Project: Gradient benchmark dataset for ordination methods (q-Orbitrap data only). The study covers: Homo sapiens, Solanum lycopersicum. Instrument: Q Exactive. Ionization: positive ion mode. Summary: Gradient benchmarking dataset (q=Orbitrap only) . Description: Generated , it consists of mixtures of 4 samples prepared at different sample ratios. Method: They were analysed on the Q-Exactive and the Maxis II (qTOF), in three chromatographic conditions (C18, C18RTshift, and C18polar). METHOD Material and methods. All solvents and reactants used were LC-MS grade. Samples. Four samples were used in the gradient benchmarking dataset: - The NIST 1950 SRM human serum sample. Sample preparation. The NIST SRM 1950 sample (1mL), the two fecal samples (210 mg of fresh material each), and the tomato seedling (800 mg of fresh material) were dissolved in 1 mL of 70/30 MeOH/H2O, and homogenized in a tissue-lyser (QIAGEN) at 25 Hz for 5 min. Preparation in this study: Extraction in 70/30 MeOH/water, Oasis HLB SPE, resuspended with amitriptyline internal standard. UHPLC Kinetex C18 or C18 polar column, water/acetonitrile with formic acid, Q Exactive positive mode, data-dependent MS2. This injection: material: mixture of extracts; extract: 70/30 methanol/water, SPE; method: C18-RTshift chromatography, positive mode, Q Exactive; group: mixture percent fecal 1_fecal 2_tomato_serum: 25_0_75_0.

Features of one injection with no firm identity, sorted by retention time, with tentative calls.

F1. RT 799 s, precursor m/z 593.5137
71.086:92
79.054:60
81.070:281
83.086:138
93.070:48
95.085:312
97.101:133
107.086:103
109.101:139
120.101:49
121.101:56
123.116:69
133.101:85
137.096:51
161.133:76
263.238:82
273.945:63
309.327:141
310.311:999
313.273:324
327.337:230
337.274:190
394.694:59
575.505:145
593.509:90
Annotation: Ion formula probably C37H69O5+. Estimated probability 0.52.
Peaks:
  593.509 precursor
  575.505 C37H67O4+ loss of H2O
  337.274 C21H37O3+
  313.273 C19H37O3+
  263.238 C18H31O+
  161.133 C12H17+
  137.096 C9H13O+
  109.101 C8H13+
  107.086 C8H11+
  97.101 C7H13+
  95.085 C7H11+
  93.070 C7H9+
  83.086 C6H11+
  81.070 C6H9+
  79.054 C6H7+
  71.086 C5H11+

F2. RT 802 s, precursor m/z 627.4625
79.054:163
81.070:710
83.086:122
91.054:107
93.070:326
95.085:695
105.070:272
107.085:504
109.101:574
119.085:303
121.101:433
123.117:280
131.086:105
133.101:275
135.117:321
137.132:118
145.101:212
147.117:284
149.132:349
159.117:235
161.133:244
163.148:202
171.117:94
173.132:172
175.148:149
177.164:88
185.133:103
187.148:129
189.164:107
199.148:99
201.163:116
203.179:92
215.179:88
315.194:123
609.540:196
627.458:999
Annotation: Small ions: 173.132 C13H17+, 171.117 C13H15+, 163.148 C12H19+, 161.133 C12H17+, 159.117 C12H15+, 149.132 C11H17+, 145.101 C11H13+, 137.132 C10H17+, 131.086 C10H11+, 119.085 C9H11+, 109.101 C8H13+, 107.085 C8H11+, 105.070 C8H9+, 95.085 C7H11+, 93.070 C7H9+, 91.054 C7H7+, 83.086 C6H11+, 81.070 C6H9+, 79.054 C6H7+. Often a marker: 91.054 (benzyl or tropylium); isomers are possible. Candidate ion formulas, none certain: C39H63O6+, score 0.44.

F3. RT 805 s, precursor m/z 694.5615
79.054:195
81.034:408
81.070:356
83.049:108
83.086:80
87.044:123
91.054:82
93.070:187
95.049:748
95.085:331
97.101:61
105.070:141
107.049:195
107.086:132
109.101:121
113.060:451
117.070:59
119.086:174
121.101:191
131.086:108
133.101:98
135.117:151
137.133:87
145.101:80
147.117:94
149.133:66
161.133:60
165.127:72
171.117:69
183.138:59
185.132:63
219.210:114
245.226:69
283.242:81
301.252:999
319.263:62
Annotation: Ion formula probably C41H76NO7+. This ion alone may not settle the call. Estimated probability 0.63.
Peaks:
  319.263 C21H35O2+
  301.252 C21H33O+
  283.242 C21H31+
  245.226 C18H29+
  219.210 C16H27+
  185.132 C14H17+
  183.138 C11H19O2+
  171.117 C13H15+
  165.127 C11H17O+
  161.133 C12H17+
  149.133 C11H17+
  145.101 C11H13+
  137.133 C10H17+
  131.086 C10H11+
  119.086 C9H11+
  117.070 C9H9+
  113.060 C6H9O2+
  109.101 C8H13+
  107.086 C8H11+
  107.049 C7H7O+
  105.070 C8H9+
  97.101 C7H13+
  95.085 C7H11+
  95.049 C6H7O+
  93.070 C7H9+
  91.054 C7H7+
  87.044 C4H7O2+
  83.086 C6H11+
  83.049 C5H7O+
  81.070 C6H9+
  81.034 C5H5O+
  79.054 C6H7+

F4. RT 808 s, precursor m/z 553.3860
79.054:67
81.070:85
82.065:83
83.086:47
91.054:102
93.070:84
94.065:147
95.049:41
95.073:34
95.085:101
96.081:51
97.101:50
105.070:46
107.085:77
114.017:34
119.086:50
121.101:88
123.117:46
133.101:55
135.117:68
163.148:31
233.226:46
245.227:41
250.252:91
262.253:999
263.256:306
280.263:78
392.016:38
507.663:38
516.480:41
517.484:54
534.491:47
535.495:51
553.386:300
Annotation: The ion is C33H54NaO5+. This ion alone may not settle the call. Much of the strong signal is not assigned to this ion.

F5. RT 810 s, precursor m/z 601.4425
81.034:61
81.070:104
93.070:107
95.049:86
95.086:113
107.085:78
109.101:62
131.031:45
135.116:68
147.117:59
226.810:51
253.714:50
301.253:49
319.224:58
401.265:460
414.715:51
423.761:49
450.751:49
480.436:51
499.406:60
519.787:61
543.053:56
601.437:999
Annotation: Small ions: 109.101 C8H13+, 107.085 C8H11+, 95.086 C7H11+, 95.049 C6H7O+, 93.070 C7H9+, 81.070 C6H9+, 81.034 C5H5O+.

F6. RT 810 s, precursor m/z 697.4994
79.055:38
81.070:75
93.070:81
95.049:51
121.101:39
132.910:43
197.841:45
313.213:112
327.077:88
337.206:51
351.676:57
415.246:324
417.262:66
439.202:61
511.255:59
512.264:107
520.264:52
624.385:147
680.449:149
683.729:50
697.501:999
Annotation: Small ions: 95.049 C6H7O+, 93.070 C7H9+, 81.070 C6H9+, 79.055 C6H7+.

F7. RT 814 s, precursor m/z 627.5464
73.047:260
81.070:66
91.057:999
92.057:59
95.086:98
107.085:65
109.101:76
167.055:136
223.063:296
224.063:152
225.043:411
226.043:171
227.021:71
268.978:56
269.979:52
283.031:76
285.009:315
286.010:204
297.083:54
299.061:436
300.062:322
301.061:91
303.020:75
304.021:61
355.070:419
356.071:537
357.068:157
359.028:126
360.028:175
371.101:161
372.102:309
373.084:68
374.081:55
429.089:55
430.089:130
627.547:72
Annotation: Small ions: 109.101 C8H13+, 107.085 C8H11+, 95.086 C7H11+, 81.070 C6H9+.

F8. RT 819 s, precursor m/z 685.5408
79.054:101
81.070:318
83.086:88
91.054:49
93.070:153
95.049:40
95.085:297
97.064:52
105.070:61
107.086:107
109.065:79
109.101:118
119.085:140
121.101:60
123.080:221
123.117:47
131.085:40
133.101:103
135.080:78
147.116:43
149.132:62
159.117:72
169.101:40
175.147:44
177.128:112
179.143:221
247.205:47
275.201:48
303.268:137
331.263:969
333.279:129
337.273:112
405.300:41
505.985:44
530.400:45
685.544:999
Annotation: Candidate ion formulas, none certain: C43H73O6+, score 0.62. Top candidate: [M+H]+ of C43H72O6. Assuming C43H73O6+: main product ions: 405.300 C25H41O4+, 337.273 C21H37O3+, 333.279 C22H37O2+, 331.263 C22H35O2+, 303.268 C21H35O+, 275.201 C18H27O2+, 247.205 C17H27O+, 179.143 C12H19O+, 177.128 C12H17O+, 175.147 C13H19+, 169.101 C13H13+, 159.117 C12H15+, 149.132 C11H17+, 135.080 C9H11O+, 131.085 C10H11+, 123.080 C8H11O+, 119.085 C9H11+, 109.101 C8H13+, 109.065 C7H9O+, 107.086 C8H11+, 105.070 C8H9+, 97.064 C6H9O+, 95.085 C7H11+, 95.049 C6H7O+, 93.070 C7H9+, 91.054 C7H7+, 83.086 C6H11+, 81.070 C6H9+, 79.054 C6H7+.

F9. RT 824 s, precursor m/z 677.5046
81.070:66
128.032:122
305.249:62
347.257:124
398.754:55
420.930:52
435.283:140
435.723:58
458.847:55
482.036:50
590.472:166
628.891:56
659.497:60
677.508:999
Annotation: The ion is C37H70N2NaO7+. This ion alone may not settle the call.

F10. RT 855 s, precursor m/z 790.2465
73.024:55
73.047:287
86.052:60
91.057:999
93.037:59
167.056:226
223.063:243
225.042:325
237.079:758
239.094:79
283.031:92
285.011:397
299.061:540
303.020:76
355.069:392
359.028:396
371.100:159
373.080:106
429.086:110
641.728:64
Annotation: Reads as siloxane background ion. Estimated probability 0.95.

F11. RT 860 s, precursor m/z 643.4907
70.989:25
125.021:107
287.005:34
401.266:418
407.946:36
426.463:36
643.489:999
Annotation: Ion formula probably C38H68NaO6+.
Peaks:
  643.489 precursor
  401.266 C23H38NaO4+
  125.021 C4H6NaO3+

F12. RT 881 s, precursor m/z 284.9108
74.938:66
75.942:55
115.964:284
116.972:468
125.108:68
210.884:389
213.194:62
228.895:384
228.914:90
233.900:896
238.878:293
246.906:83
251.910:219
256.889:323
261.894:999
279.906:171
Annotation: Reads as inorganic or metal-containing ion. Estimated probability 0.80.

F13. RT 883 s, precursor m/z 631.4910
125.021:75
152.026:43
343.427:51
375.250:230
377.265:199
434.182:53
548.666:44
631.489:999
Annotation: Ion formula probably C37H68NaO6+. Estimated probability 0.70.
Peaks:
  631.489 precursor
  377.265 C21H38NaO4+
  375.250 C21H36NaO4+
  125.021 C4H6NaO3+

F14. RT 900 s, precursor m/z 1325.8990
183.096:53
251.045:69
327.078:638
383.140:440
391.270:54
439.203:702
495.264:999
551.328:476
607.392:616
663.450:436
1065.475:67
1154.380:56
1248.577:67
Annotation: Ion C84H127O8P2+, likely [2M+H]+ of C42H63O4P; structure open. This ion alone may not settle the call. Estimated probability 0.76.
Peaks:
  439.203 C26H32O4P+
  383.140 C22H24O4P+
  327.078 C18H16O4P+
  251.045 C5H17O7P2+

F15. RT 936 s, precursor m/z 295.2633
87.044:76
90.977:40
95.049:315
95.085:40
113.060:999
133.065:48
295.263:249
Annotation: Ion C19H35O2+, likely [M+H]+ of C19H34O2; structure open. Estimated probability 0.72.
Peaks:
  295.263 precursor
  113.060 C6H9O2+
  95.085 C7H11+
  95.049 C6H7O+
  87.044 C4H7O2+

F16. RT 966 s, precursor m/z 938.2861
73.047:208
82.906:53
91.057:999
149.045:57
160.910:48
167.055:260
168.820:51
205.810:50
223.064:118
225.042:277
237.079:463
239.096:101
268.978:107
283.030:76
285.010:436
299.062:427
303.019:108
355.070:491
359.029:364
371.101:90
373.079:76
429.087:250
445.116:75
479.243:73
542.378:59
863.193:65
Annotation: Reads as siloxane background ion. Estimated probability 0.95.
